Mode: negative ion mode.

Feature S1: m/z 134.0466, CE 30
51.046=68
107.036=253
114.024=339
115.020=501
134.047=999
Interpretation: Likely formula C5H5N5 ([M-H]-, ion C5H4N5-). RT = 2.6 min

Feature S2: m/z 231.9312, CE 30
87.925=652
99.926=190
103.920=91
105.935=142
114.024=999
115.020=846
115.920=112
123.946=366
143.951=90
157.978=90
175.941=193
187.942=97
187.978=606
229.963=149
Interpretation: Reads as inorganic or metal-containing ion. The spectrum may be mixed. RT = 2.4 min

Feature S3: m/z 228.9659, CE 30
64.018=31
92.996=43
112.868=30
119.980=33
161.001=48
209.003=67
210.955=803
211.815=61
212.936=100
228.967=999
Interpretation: Reads as inorganic or metal-containing ion. RT = 2.8 min

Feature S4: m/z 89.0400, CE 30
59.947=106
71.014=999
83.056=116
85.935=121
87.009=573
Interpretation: Unknown. The spectrum may be mixed. RT = 2.8 min

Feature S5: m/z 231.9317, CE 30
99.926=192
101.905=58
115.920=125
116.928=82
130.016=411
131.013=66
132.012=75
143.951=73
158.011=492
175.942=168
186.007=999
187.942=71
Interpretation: Reads as inorganic or metal-containing ion. This scan alone may not settle the call. The spectrum may be mixed. RT = 2.3 min

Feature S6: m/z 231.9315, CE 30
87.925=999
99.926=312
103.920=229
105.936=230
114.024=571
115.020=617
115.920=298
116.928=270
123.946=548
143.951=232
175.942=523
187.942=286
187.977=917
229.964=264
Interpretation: Reads as inorganic or metal-containing ion. RT = 2.6 min

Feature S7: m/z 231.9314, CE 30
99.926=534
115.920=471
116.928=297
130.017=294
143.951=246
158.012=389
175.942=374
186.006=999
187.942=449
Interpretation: Reads as inorganic or metal-containing ion. This scan alone may not settle the call. RT = 2.2 min

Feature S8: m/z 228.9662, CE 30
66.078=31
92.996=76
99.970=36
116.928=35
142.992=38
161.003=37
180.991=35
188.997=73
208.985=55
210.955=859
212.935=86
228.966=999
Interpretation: Reads as inorganic or metal-containing ion. RT = 2.7 min

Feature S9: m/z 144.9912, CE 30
80.996=585 [C2F3- loss of CHFO2]
87.009=477
87.925=548
100.042=465
104.995=999
Interpretation: [M-H]- of C3H2F4O2; best candidate, uncertain: Flupropanate, O=C(O)C(F)(F)C(F)F. The spectrum may be mixed. RT = 2.7 min.
Ranked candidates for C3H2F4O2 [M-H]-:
- Flupropanate, O=C(O)C(F)(F)C(F)F, p=0.57
- not listed, p=0.43

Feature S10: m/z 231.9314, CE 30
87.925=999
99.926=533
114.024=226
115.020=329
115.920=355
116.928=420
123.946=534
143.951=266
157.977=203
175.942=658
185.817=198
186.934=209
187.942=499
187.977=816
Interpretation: Reads as inorganic or metal-containing ion. RT = 2.7 min

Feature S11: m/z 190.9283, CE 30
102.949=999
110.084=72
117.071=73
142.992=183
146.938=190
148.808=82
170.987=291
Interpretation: Reads as inorganic or metal-containing ion. RT = 2.2 min

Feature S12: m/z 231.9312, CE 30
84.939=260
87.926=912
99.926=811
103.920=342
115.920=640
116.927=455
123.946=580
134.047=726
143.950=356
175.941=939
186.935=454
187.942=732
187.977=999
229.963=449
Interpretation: Reads as inorganic or metal-containing ion. RT = 2.9 min

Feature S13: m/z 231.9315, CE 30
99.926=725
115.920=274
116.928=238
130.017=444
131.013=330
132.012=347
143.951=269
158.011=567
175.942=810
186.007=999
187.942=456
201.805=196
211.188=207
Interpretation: Reads as inorganic or metal-containing ion. This scan alone may not settle the call. RT = 2.4 min

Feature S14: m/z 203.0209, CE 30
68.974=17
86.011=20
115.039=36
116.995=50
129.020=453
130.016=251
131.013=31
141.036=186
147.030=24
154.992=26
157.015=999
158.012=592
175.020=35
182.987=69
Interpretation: Precursor loses CH2O2 to 157.015, C2H2O3 to 129.020. RT = 2.3 min

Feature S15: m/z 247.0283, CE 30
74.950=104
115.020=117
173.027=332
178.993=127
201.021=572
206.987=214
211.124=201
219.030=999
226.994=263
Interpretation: Precursor loses CH2O2 to 201.021, C2H2O3 to 173.027. RT = 2.3 min

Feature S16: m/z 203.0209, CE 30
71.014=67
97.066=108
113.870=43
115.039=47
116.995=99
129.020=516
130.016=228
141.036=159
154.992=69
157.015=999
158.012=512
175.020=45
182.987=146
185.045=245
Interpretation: Precursor loses CH2O2 to 157.015, C2H2O3 to 129.020. The spectrum may be mixed. RT = 2.4 min

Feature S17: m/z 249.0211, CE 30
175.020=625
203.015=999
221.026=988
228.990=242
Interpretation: Probably not a sample metabolite as such: calcium adduct ion, CaC8H14O4Cl-. RT = 2.3 min

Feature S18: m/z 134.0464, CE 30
65.014=7
92.025=76 [C4H2N3- loss of CH2N2]
107.036=314 [C4H3N4- loss of HCN]
114.024=11
115.020=18
134.046=999 [C5H4N5- precursor]
Interpretation: [M-H]- of C5H5N5; best candidate, uncertain: Adenine, Nc1nc[nH]c2ncnc1-2. This scan alone may not settle the call. RT = 2.9 min.
Ranked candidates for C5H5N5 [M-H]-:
- Adenine, Nc1nc[nH]c2ncnc1-2, p=0.67
- 1,6-dihydroimidazo[4,5-e][1,2,4]triazepine, C1=NNC=Nc2nc[nH]c21, p=0.05
- 1H-Pyrazolo[3,4-d]pyrimidin-4-amine, Nc1ncnc2[nH]ncc12, p=0.04
- not listed, p=0.24

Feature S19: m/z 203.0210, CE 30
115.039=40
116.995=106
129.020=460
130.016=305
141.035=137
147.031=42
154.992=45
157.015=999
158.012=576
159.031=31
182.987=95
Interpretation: Precursor loses CH2O2 to 157.015, C2H2O3 to 129.020. RT = 2.2 min

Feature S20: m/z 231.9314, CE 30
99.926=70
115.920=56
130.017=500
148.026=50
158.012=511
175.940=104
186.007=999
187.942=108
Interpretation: Reads as inorganic or metal-containing ion. This scan alone may not settle the call. The spectrum may be mixed. RT = 2.2 min

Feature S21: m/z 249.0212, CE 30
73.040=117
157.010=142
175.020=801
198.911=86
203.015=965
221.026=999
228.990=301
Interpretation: Probably not a sample metabolite as such: calcium adduct ion, CaC8H14O4Cl-. RT = 2.2 min

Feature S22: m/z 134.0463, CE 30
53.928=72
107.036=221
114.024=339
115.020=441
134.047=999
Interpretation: Likely formula C5H5N5 ([M-H]-, ion C5H4N5-). The spectrum may be mixed. RT = 2.5 min

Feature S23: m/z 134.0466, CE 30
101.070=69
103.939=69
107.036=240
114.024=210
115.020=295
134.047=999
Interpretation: Best ion formula, uncertain: C5H4N5-. RT = 2.7 min

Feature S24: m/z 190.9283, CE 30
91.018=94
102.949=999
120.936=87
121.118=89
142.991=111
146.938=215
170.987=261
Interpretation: Reads as inorganic or metal-containing ion. RT = 2.3 min

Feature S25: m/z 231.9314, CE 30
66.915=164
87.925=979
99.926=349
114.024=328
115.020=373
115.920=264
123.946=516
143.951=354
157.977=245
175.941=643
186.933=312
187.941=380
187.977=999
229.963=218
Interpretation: Reads as inorganic or metal-containing ion. RT = 2.7 min

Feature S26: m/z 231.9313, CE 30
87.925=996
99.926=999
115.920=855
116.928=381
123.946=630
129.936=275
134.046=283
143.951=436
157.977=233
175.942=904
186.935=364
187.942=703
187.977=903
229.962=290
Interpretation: Reads as inorganic or metal-containing ion. RT = 2.8 min

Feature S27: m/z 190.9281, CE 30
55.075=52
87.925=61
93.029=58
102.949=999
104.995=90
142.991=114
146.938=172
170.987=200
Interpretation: Reads as inorganic or metal-containing ion. RT = 2.4 min

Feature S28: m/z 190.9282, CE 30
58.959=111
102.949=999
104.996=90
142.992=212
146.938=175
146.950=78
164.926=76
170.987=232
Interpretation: Reads as inorganic or metal-containing ion. RT = 2.2 min

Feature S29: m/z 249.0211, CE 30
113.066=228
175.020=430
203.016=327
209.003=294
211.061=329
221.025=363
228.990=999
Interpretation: Precursor loses CO to 221.025, CH2O2 to 203.016, C2H2O3 to 175.020. RT = 2.4 min

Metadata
Acquired on: Thermo Q Exactive HF hybrid Orbitrap
Sample: run type: pooled QC; material: HEK cells; chromatography: HILIC; XBridge BEH Amide (100 x 2.1mm,2.5um)
Study: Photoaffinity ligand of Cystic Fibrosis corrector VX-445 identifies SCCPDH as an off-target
